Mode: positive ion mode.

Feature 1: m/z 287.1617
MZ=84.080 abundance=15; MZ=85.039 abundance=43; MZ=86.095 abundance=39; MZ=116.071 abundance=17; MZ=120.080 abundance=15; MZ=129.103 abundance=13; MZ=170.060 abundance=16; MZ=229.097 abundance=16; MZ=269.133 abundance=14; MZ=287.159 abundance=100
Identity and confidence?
Tentative composition C13H23N2O5+. The call may need more than this one scan. Observed at 148 s.
Peaks: 287.159 = C13H23N2O5+ (precursor) | 170.060 = C11H8NO+ | 129.103 = C6H13N2O+ | 120.080 = C8H10N+ | 116.071 = C5H10NO2+ | 85.039 = C3H5N2O+ | 84.080 = C5H10N+

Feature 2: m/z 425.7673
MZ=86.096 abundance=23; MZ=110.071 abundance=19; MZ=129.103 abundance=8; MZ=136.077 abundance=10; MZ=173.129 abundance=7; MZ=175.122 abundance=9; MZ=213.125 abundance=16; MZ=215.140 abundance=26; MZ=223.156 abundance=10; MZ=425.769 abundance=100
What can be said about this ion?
Fragments with one fitting formula: 86.096 C5H12N+. Possible markers: 86.096 (leucine or isoleucine immonium). Observed at 151 s.

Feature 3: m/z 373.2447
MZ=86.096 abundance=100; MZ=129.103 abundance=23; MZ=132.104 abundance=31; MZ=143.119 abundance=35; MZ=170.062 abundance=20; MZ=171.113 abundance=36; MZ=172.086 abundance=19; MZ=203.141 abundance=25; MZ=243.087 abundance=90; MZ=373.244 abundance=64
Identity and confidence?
Tentative composition C17H33N4O5+. This scan alone may not settle the call. Observed at 140 s.
Structure candidates for C17H32N4O5 [M+H]+, most likely first: Leu-Gln-Leu, CC(C)CC(N)C(=O)NC(CCC(N)=O)C(=O)NC(CC(C)C)C(=O)O, p=0.05 | Gln-Ile-Leu, CCC(C)C(NC(=O)C(N)CCC(N)=O)C(=O)NC(CC(C)C)C(=O)O, p=0.03 | CCC(C)C(NC(=O)C(NC(=O)C(CCN)NC=O)C(C)CC)C(=O)O (in silico), p=0.03 | not listed, p=0.89
Peaks: 373.244 = C17H33N4O5+ (precursor) | 203.141 = C9H19N2O3+ | 172.086 = C10H10N3+ | 171.113 = C8H15N2O2+ | 170.062 = C11H8NO+ | 143.119 = C7H15N2O+ | 129.103 = C6H13N2O+ | 86.096 = C5H12N+

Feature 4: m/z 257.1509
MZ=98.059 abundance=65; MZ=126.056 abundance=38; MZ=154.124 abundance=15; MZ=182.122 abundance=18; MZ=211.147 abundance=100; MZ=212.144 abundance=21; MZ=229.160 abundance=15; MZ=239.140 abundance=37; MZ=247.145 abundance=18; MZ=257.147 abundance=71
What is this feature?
Precursor loses H2O to 239.140, CH2O2 to 211.147. Observed at 148 s.

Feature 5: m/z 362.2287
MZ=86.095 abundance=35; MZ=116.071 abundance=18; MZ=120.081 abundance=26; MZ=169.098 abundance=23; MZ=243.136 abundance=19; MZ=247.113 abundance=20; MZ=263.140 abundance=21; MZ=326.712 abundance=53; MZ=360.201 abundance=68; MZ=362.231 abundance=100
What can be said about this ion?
Fragments with one fitting formula: 116.071 C5H10NO2+. Observed at 142 s.

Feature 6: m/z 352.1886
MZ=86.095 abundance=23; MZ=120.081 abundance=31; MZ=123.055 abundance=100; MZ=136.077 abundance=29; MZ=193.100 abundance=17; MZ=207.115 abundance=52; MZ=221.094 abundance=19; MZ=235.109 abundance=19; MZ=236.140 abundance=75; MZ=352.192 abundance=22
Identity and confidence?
Tentative composition C17H26N3O5+. Observed at 140 s.
Peaks: 352.192 = C17H26N3O5+ (precursor) | 236.140 = C12H18N3O2+ | 235.109 = C12H15N2O3+ | 221.094 = C11H13N2O3+ | 207.115 = C11H15N2O2+ | 193.100 = C15H13+ | 136.077 = C8H10NO+ | 123.055 = C6H7N2O+ | 120.081 = C8H10N+ | 86.095 = C5H12N+

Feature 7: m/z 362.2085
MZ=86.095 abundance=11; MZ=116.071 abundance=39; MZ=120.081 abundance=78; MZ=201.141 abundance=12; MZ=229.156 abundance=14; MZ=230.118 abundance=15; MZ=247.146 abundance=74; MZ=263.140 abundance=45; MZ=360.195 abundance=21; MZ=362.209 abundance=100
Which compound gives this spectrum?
Tentatively Val-Phe-Pro, CC(C)C(N)C(=O)NC(Cc1ccccc1)C(=O)N1CCCC1C(=O)O or a related isomer (C19H27N3O4, [M+H]+). Class: Carboxylic acids and derivatives. Observed at 149 s.
Peaks: 362.209 = C19H28N3O4+ (precursor) | 263.140 = C14H19N2O3+ loss of C5H9NO | 247.146 = C14H19N2O2+ | 230.118 = C14H16NO2+ | 229.156 = C11H21N2O3+ | 201.141 = C13H17N2+ | 120.081 = C8H10N+ | 116.071 = C5H10NO2+ | 86.095 = C5H12N+

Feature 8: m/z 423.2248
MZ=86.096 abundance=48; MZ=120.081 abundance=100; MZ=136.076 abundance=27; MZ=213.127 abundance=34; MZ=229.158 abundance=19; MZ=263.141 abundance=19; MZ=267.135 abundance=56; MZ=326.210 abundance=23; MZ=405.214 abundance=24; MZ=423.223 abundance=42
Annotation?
Tentative composition C20H31N4O6+. This ion alone may not settle the call. Observed at 139 s.
Peaks: 423.223 = C20H31N4O6+ (precursor) | 405.214 = C20H29N4O5+ loss of H2O | 326.210 = C16H28N3O4+ loss of C4H3NO2 | 267.135 = C13H19N2O4+ | 263.141 = C14H19N2O3+ | 136.076 = C8H10NO+ | 120.081 = C8H10N+ | 86.096 = C5H12N+

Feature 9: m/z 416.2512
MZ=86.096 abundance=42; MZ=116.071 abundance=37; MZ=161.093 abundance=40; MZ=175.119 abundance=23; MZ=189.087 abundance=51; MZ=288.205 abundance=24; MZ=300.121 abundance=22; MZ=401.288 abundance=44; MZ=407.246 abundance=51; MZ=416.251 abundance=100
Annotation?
Tentative composition C18H34N5O6+. The call may need more than this one scan. Observed at 161 s.
Peaks: 416.251 = C18H34N5O6+ (precursor) | 300.121 = C12H18N3O6+ | 288.205 = C12H26N5O3+ | 189.087 = C7H13N2O4+ | 175.119 = C6H15N4O2+ | 161.093 = C6H13N2O3+ | 116.071 = C5H10NO2+ | 86.096 = C5H12N+

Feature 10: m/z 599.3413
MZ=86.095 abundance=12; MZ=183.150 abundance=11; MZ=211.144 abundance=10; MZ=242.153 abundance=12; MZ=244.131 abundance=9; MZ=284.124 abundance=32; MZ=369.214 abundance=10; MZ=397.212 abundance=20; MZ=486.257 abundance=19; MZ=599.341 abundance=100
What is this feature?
C27H47N6O9+; most likely C27H46N6O9 as [M+H]+. No structure assigned. This scan alone may not settle the call. Observed at 157 s.
Peaks: 599.341 = C27H47N6O9+ (precursor) | 397.212 = C18H29N4O6+ | 284.124 = C12H18N3O5+ | 244.131 = C10H18N3O4+ | 211.144 = C11H19N2O2+ | 183.150 = C10H19N2O+

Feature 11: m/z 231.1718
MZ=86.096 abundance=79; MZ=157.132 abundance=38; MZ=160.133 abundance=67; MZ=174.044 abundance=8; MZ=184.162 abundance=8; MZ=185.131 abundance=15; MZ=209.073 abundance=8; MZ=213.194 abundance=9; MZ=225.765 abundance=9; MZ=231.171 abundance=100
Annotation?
C11H23N2O3+; most likely C11H22N2O3 as [M+H]+. No structure assigned. This scan alone may not settle the call. Observed at 158 s.
Structure candidates for C11H22N2O3 [M+H]+, most likely first: ethyl 2-[[(2S)-2-aminopropanoyl]amino]-3-methylpentanoate, CCOC(=O)C(NC(=O)C(C)N)C(C)CC, p=0.13 | not listed, p=0.87
Peaks: 231.171 = C11H23N2O3+ (precursor) | 160.133 = C8H18NO2+ loss of C3H5NO | 86.096 = C5H12N+

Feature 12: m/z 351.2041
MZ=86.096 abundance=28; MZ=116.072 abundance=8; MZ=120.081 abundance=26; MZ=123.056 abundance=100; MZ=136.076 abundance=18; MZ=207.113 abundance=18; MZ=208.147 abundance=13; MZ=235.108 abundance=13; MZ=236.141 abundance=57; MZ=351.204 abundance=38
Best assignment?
Tentative composition C17H27N4O4+. Observed at 141 s.
Peaks: 351.204 = C17H27N4O4+ (precursor) | 236.141 = C12H18N3O2+ | 235.108 = C12H15N2O3+ | 207.113 = C11H15N2O2+ | 136.076 = C8H10NO+ | 123.056 = C6H7N2O+ | 120.081 = C8H10N+ | 86.096 = C5H12N+

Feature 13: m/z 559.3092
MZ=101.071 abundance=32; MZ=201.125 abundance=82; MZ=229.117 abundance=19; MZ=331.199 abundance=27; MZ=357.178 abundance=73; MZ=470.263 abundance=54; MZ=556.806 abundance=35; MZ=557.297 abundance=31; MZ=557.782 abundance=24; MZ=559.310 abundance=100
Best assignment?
C24H43N6O9+; most likely C24H42N6O9 as [M+H]+. No structure assigned. Observed at 154 s.
Peaks: 559.310 = C24H43N6O9+ (precursor) | 470.263 = C21H36N5O7+ loss of C3H7NO2 | 357.178 = C15H25N4O6+ | 331.199 = C14H27N4O5+ | 201.125 = C9H17N2O3+ | 101.071 = C4H9N2O+

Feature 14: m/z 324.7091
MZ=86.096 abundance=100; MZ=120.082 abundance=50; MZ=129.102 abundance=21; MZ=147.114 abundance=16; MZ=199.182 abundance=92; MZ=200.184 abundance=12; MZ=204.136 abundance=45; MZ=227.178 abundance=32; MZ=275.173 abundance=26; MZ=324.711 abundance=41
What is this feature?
Fragments with one fitting formula: 120.082 C8H10N+, 86.096 C5H12N+. Possible markers: 120.082 (phenylalanine immonium), 86.096 (leucine or isoleucine immonium). Observed at 151 s.

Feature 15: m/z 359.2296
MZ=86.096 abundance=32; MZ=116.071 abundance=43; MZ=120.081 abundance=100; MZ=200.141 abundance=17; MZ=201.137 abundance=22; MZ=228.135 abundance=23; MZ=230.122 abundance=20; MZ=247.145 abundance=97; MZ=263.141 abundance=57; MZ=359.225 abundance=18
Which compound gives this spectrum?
Tentative composition C16H31N4O5+. Observed at 154 s.
Peaks: 263.141 = C14H19N2O3+ loss of C2H12N2O2 | 247.145 = C14H19N2O2+ | 228.135 = C10H18N3O3+ | 200.141 = C9H18N3O2+ | 120.081 = C8H10N+ | 116.071 = C5H10NO2+ | 86.096 = C5H12N+

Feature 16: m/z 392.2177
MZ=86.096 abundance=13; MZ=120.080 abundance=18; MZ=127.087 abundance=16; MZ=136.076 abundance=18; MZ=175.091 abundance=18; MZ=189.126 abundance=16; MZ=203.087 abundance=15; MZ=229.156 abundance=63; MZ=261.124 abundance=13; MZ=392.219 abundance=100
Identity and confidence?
Tentatively Tyr-Pro-Ile, CCC(C)C(NC(=O)C1CCCN1C(=O)C(N)Cc1ccc(O)cc1)C(=O)O or a related isomer (C20H29N3O5, [M+H]+). Observed at 147 s.
Structure candidates for C20H29N3O5 [M+H]+, most likely first: Tyr-Pro-Ile, CCC(C)C(NC(=O)C1CCCN1C(=O)C(N)Cc1ccc(O)cc1)C(=O)O, p=0.08 | Tyr-Pro-Leu, CC(C)CC(NC(=O)C1CCCN1C(=O)C(N)Cc1ccc(O)cc1)C(=O)O, p=0.07 | not listed, p=0.85
Peaks: 392.219 = C20H30N3O5+ (precursor) | 261.124 = C14H17N2O3+ | 229.156 = C11H21N2O3+ | 203.087 = C16H11+ | 189.126 = C8H17N2O3+ | 136.076 = C8H10NO+ | 127.087 = C6H11N2O+ | 120.080 = C8H10N+ | 86.096 = C5H12N+

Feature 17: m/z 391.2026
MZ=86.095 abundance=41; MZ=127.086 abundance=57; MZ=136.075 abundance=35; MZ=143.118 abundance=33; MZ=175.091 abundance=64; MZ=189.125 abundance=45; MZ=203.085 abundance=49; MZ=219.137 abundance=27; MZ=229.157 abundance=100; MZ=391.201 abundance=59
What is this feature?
C16H31N4O5S+; most likely C16H30N4O5S as [M+H]+. No structure assigned. Observed at 145 s.
Structure candidates for C16H30N4O5S [M+H]+, most likely first: CCC(C)C(NC(=O)CNC(=O)C(CCSC)NC(=O)C(C)N)C(=O)O (in silico), p=0.06 | CCC(C)C(NC(=O)CNC(=O)C(CCSC)NC(=O)CCN)C(=O)O, p=0.06 | not listed, p=0.88
Peaks: 391.201 = C16H31N4O5S+ (precursor) | 229.157 = C11H21N2O3+ | 219.137 = C14H19O2+ | 189.125 = C8H17N2O3+ | 175.091 = C7H15N2OS+ | 143.118 = C7H15N2O+ | 136.075 = C8H10NO+ | 127.086 = C6H11N2O+ | 86.095 = C5H12N+

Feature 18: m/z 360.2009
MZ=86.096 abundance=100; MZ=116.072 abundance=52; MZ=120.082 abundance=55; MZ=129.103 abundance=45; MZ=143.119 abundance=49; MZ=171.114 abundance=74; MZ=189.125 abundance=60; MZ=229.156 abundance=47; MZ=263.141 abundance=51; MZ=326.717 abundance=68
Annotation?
Fragments with one fitting formula: 120.082 C8H10N+, 116.072 C5H10NO2+, 86.096 C5H12N+. Possible markers: 120.082 (phenylalanine immonium), 86.096 (leucine or isoleucine immonium). Observed at 143 s.

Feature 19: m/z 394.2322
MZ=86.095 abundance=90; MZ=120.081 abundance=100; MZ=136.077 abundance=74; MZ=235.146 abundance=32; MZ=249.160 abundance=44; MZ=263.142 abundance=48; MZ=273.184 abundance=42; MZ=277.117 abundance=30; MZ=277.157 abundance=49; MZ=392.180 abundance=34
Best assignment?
Tentatively Tyr-Val-Ile, CCC(C)C(NC(=O)C(NC(=O)C(N)Cc1ccc(O)cc1)C(C)C)C(=O)O or a related isomer (C20H31N3O5, [M+H]+). Observed at 158 s.
Peaks: 277.157 = C15H21N2O3+ | 277.117 = C14H17N2O4+ | 249.160 = C14H21N2O2+ | 235.146 = C13H19N2O2+ | 136.077 = C8H10NO+ | 120.081 = C8H10N+ | 86.095 = C5H12N+

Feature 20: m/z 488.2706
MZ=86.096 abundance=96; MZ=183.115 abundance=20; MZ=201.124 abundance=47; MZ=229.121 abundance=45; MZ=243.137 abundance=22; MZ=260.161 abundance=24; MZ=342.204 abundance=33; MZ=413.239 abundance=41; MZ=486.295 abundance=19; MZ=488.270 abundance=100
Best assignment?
Tentative composition C21H38N5O8+. Observed at 145 s.
Peaks: 488.270 = C21H38N5O8+ (precursor) | 413.239 = C19H33N4O6+ loss of C2H5NO2 | 342.204 = C16H28N3O5+ | 260.161 = C11H22N3O4+ | 201.124 = C9H17N2O3+ | 86.096 = C5H12N+

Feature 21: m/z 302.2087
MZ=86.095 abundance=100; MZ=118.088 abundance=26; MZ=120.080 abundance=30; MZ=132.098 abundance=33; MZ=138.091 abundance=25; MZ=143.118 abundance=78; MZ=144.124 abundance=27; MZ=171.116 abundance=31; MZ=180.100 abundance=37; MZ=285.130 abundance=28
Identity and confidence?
Tentative composition C14H28N3O4+. Observed at 164 s.

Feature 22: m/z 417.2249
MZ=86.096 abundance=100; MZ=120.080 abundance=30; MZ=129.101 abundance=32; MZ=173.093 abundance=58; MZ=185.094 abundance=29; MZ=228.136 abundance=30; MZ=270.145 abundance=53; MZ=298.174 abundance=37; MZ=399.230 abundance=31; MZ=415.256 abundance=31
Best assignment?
Fragments with one fitting formula: 86.096 C5H12N+. Possible markers: 86.096 (leucine or isoleucine immonium). Observed at 140 s.

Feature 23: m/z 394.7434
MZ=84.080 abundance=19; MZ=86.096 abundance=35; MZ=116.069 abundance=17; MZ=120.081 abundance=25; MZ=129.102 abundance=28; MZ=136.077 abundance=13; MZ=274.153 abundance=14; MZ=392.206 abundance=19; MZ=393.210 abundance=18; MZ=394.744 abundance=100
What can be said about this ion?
Fragments with one fitting formula: 136.077 C8H10NO+, 86.096 C5H12N+, 84.080 C5H10N+. Possible markers: 136.077 (tyrosine immonium), 86.096 (leucine or isoleucine immonium), 84.080 (lysine or pipecolate immonium). Observed at 143 s.

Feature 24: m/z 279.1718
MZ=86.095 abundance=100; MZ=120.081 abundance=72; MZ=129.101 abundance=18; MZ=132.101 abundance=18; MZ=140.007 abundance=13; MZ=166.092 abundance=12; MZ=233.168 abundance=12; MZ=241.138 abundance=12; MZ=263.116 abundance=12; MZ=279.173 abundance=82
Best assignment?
C15H23N2O3+; most likely C15H22N2O3 as [M+H]+. No structure assigned. Observed at 160 s.
Peaks: 279.173 = C15H23N2O3+ (precursor) | 120.081 = C8H10N+ | 86.095 = C5H12N+

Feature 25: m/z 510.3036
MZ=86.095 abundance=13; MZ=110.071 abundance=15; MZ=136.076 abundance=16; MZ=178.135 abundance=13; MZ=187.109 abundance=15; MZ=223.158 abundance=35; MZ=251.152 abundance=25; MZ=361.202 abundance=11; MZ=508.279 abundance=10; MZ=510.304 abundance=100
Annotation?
Tentative composition C23H40N7O6+. This scan alone may not settle the call. Observed at 141 s.
Peaks: 510.304 = C23H40N7O6+ (precursor) | 187.109 = C8H15N2O3+ | 178.135 = C10H16N3+ | 136.076 = C8H10NO+ | 110.071 = C5H8N3+ | 86.095 = C5H12N+

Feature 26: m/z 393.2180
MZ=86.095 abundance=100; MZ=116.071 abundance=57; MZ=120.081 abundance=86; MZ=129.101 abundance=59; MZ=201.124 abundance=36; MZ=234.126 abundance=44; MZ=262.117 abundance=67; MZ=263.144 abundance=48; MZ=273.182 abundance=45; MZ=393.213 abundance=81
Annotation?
Tentative composition C19H29N4O5+. This scan alone may not settle the call. Observed at 162 s.
Structure candidates for C19H28N4O5 [M+H]+, most likely first: Leu-Asn-Phe, CC(C)CC(N)C(=O)NC(CC(N)=O)C(=O)NC(Cc1ccccc1)C(=O)O, p=0.04 | Gln-Val-Phe, CC(C)C(NC(=O)C(N)CCC(N)=O)C(=O)NC(Cc1ccccc1)C(=O)O, p=0.04 | Asn-Leu-Phe, CC(C)CC(NC(=O)C(N)CC(N)=O)C(=O)NC(Cc1ccccc1)C(=O)O, p=0.04 | Asn-Ile-Phe, CCC(C)C(NC(=O)C(N)CC(N)=O)C(=O)NC(Cc1ccccc1)C(=O)O, p=0.03 | Ile-Asn-Phe, CCC(C)C(N)C(=O)NC(CC(N)=O)C(=O)NC(Cc1ccccc1)C(=O)O, p=0.03 | not listed, p=0.82
Peaks: 393.213 = C19H29N4O5+ (precursor) | 273.182 = C13H25N2O4+ | 262.117 = C13H16N3O3+ | 201.124 = C9H17N2O3+ | 129.101 = C6H13N2O+ | 120.081 = C8H10N+ | 116.071 = C5H10NO2+ | 86.095 = C5H12N+

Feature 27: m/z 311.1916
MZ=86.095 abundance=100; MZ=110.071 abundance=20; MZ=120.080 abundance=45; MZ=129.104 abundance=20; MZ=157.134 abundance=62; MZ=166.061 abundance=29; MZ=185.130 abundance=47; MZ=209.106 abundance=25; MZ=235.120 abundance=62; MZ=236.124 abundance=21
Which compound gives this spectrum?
Fragments with one fitting formula: 129.104 C6H13N2O+. Observed at 147 s.

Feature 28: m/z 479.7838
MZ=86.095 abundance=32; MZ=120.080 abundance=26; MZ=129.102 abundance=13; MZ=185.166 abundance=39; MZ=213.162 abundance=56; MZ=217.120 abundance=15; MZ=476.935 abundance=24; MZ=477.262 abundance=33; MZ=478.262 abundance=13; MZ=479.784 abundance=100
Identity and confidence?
Fragments with one fitting formula: 86.095 C5H12N+. Possible markers: 86.095 (leucine or isoleucine immonium). Observed at 161 s.

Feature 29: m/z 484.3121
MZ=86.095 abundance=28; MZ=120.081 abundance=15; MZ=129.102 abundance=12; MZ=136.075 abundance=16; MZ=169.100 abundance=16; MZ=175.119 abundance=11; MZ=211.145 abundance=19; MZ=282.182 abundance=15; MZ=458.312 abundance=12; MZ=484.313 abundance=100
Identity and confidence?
C23H42N5O6+; most likely C23H41N5O6 as [M+H]+. No structure assigned. This scan alone may not settle the call. Observed at 163 s.
Peaks: 484.313 = C23H42N5O6+ (precursor) | 282.182 = C14H24N3O3+ | 211.145 = C11H19N2O2+ | 175.119 = C6H15N4O2+ | 169.100 = C13H13+ | 129.102 = C6H13N2O+ | 120.081 = C8H10N+

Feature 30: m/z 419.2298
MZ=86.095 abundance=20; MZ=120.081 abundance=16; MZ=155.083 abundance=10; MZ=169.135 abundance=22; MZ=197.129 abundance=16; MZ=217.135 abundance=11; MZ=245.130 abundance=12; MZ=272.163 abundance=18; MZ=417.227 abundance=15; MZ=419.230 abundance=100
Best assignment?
C21H31N4O5+; most likely C21H30N4O5 as [M+H]+. No structure assigned. Observed at 148 s.
Structure candidates for C21H30N4O5 [M+H]+, most likely first: CC(C)C(NC(=O)C1CCCN1C(=O)C(N)Cc1ccccc1)C(=O)NCC(=O)O (in silico), p=0.13 | not listed, p=0.87
Peaks: 419.230 = C21H31N4O5+ (precursor) | 245.130 = C14H17N2O2+ | 217.135 = C13H17N2O+ | 197.129 = C10H17N2O2+ | 169.135 = C9H17N2O+ | 155.083 = C7H11N2O2+ | 120.081 = C8H10N+

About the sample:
Source: Mus musculus
Acquired on: maXis
Preparation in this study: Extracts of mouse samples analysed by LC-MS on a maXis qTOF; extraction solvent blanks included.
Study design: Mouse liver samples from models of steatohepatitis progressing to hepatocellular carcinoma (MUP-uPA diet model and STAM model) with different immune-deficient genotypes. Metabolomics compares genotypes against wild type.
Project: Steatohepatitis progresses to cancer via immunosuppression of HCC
Keywords: HCC, NAFLD, NASH
Accession: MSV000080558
